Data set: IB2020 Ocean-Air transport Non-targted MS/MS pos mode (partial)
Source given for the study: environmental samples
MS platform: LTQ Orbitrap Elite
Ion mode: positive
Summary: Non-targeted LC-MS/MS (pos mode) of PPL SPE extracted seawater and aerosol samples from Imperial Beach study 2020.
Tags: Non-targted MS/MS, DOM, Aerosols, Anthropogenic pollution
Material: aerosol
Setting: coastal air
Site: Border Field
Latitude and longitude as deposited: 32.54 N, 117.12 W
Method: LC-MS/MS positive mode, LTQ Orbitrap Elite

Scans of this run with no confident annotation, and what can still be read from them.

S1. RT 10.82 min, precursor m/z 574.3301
strong (>30%): 106.949 [C2H4Br+] 150.975 [C4H8BrO+]
medium (5-30%): 71.086 [C5H11+] 85.101 [C6H13+] 89.059 133.085 172.906 177.112 179.025 195.001 [C6H12BrO2+] 209.917 239.027 [C8H16BrO3+] 299.967 369.942 451.261 498.242 504.983 522.101
Annotation: Tentative composition C26H57BrNO7+.

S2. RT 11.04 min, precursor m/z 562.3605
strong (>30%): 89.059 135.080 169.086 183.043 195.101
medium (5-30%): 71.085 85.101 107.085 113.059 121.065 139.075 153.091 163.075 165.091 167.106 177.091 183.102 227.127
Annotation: Ranked ion formulas (unconfirmed): C27H53N3O7P+, score 0.75. Under C27H53N3O7P+: fragment formulas: 227.127 C12H19O4+, 195.101 C11H15O3+, 183.102 C10H15O3+, 183.043 C12H7O2+, 177.091 C11H13O2+, 169.086 C9H13O3+, 167.106 C10H15O2+, 165.091 C10H13O2+, 163.075 C10H11O2+, 153.091 C9H13O2+, 139.075 C8H11O2+, 135.080 C9H11O+, 121.065 C8H9O+, 113.059 C6H9O2+, 107.085 C8H11+, 85.101 C6H13+, 71.085 C5H11+.

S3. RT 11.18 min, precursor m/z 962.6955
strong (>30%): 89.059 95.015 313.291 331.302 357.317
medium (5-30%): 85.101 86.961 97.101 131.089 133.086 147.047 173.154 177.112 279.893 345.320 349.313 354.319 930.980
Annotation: Fragments with one fitting formula: 173.154 C10H21O2+, 133.086 C6H13O3+, 97.101 C7H13+, 89.059 C4H9O2+, 85.101 C6H13+.

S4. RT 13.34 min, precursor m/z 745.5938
strong (>30%): 195.099 [C9H16NaO3+] 489.354 [C28H50NaO5+] 745.596 [C44H82NaO7+ precursor]
medium (5-30%): 69.045 171.922 239.235 291.163 461.323 [C26H46NaO5+] 467.374 551.500 573.481 670.609
weak (<5%): 77.923 144.178 145.137 343.785 487.429 569.739
Annotation: Ion C44H82NaO7+, likely [M+Na]+ of C44H82O7; structure open. Class: Glycerolipids.
Ranked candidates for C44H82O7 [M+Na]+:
CCCCCCCCCCCCCCCC(=O)OCC(COC(=O)CCCCCCCCCCCCCCC)OC(=O)CC(C)C(C)C(C)C=O, p=0.05
something else, p=0.95

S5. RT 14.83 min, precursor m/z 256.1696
strong (>30%): 167.085 [C13H11+ (loss of C4H11NO)]
medium (5-30%): 85.063 148.119 188.134 247.988
weak (<5%): 80.985 84.876 85.058 116.082 134.826 163.188 195.945
Annotation: Tentative composition C17H22NO+. Class: Benzene and substituted derivatives.
